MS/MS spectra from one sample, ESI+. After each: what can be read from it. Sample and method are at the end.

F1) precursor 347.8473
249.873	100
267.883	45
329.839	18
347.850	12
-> Likely inorganic or metal-containing ion. RT 5.8 min.

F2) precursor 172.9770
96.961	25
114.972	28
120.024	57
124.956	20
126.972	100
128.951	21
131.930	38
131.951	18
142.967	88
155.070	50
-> Probably not a sample metabolite as such: iron adduct ion, FeC4H7NO3+. RT 4.8 min.

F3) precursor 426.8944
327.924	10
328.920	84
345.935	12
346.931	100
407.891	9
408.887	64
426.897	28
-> Likely inorganic or metal-containing ion. RT 5.7 min.

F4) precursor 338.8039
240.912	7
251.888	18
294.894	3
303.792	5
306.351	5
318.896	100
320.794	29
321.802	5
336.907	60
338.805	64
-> Likely inorganic or metal-containing ion. RT 5.1 min.

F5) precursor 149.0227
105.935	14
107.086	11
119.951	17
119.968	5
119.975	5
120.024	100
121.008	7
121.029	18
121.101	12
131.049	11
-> No confident formula. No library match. RT 4.4 min.

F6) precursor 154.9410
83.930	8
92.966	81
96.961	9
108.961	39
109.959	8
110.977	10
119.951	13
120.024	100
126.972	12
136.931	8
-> Likely inorganic or metal-containing ion. RT 4.8 min.

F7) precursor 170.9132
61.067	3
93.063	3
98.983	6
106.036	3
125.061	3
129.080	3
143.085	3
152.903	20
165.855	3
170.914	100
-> Precursor loses H2O to 152.903. No confident formula. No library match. RT 5.5 min.

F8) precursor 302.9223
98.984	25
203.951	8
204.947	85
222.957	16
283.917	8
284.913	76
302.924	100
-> Likely inorganic or metal-containing ion. RT 5.5 min.

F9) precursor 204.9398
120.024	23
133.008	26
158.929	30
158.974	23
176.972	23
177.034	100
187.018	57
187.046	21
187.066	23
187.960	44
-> No confident formula. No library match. RT 7.0 min.

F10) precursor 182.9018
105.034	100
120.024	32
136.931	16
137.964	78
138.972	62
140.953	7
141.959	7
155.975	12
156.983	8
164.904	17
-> Likely inorganic or metal-containing ion. RT 4.5 min.

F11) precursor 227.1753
90.977	11
100.112	6	C6H14N+
120.024	3
158.964	47
209.165	100	C12H21N2O+
-> Tentative composition C12H23N2O2+. This spectrum alone may not be enough to confirm it. RT 4.1 min.
Possible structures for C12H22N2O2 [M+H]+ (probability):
  1,8-diazacyclotetradecane-2,7-dione, O=C1CCCCC(=O)NCCCCCCN1, p=0.17
  none of these, p=0.83

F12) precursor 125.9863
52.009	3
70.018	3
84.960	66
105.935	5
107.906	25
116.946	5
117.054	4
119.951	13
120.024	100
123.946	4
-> Likely inorganic or metal-containing ion. RT 4.9 min.

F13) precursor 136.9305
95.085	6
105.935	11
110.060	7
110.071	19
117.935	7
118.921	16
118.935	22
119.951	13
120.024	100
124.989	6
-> Precursor loses H2O to 118.921. No confident formula. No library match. RT 4.1 min.

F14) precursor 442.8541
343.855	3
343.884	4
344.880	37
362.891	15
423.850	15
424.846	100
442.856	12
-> Likely inorganic or metal-containing ion. RT 6.3 min.

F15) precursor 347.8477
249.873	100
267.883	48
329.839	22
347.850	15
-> Likely inorganic or metal-containing ion. RT 5.2 min.

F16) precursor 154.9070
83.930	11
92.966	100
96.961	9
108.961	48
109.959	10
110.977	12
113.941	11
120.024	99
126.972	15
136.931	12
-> Likely inorganic or metal-containing ion. RT 4.5 min.

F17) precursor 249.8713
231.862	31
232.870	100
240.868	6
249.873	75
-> Likely inorganic or metal-containing ion. RT 5.9 min.

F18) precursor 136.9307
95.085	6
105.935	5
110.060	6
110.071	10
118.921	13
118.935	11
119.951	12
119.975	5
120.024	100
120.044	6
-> Precursor loses H2O to 118.921. No confident formula. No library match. RT 4.7 min.

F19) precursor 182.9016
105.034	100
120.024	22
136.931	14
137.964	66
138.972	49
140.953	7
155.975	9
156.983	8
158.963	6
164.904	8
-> Likely inorganic or metal-containing ion. RT 4.0 min.

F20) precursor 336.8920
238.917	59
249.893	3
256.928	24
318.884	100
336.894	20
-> Tentative composition C5H3KN2O9PS+. RT 5.6 min.

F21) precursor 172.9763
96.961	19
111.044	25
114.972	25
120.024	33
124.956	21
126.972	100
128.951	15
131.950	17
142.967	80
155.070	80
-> Probably not a sample metabolite as such: iron adduct ion, FeC4H7NO3+. RT 4.4 min.

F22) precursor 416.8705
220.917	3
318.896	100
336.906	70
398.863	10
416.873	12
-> Likely inorganic or metal-containing ion. RT 5.3 min.

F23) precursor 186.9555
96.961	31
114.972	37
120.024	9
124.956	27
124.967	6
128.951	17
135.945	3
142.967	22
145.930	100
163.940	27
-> Likely inorganic or metal-containing ion. RT 5.0 min.

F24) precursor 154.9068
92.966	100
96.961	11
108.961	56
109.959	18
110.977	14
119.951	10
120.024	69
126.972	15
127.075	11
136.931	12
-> Likely inorganic or metal-containing ion. RT 4.0 min.

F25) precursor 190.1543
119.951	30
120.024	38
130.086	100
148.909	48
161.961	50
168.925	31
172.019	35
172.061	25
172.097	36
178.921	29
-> No confident formula. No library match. RT 6.8 min.

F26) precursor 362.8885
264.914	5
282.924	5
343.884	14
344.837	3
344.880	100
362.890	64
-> Likely inorganic or metal-containing ion. RT 6.2 min.

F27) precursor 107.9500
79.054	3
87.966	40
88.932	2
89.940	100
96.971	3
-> Likely inorganic or metal-containing ion. RT 4.2 min.

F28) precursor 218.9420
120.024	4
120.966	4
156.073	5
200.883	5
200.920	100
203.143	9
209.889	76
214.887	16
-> Likely inorganic or metal-containing ion. RT 5.3 min.

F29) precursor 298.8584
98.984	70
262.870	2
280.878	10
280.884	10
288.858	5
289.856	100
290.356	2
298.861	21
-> Likely inorganic or metal-containing ion. RT 5.4 min.

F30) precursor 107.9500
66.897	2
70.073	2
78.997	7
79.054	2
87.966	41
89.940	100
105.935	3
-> Likely inorganic or metal-containing ion. RT 4.8 min.

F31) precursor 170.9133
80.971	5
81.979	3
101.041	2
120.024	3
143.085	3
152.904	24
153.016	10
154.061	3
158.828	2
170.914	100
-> Precursor loses H2O to 152.904. No confident formula. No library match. RT 6.0 min.

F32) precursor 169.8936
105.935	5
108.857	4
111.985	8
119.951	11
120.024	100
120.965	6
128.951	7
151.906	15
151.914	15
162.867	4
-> Likely inorganic or metal-containing ion. RT 4.2 min.

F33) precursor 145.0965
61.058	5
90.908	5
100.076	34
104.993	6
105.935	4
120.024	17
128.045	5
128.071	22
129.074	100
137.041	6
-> C6H13N2O2+; most likely C6H12N2O2 as [M+H]+. No structure assigned. Some main peaks are unassigned, so the spectrum may be mixed. RT 6.9 min.

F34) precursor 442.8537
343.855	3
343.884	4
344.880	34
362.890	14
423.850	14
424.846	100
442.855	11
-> Likely inorganic or metal-containing ion. RT 5.6 min.

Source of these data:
Source given for the study: environmental samples
Mass spectrometer: LTQ Orbitrap Velos Pro
Sample metadata: setting: Alex Branch stream; time: day 0; health: hydraulic fracturing impacted; treatment: DBNPA biocide; microcosm type: abiotic; material: stream water
Study: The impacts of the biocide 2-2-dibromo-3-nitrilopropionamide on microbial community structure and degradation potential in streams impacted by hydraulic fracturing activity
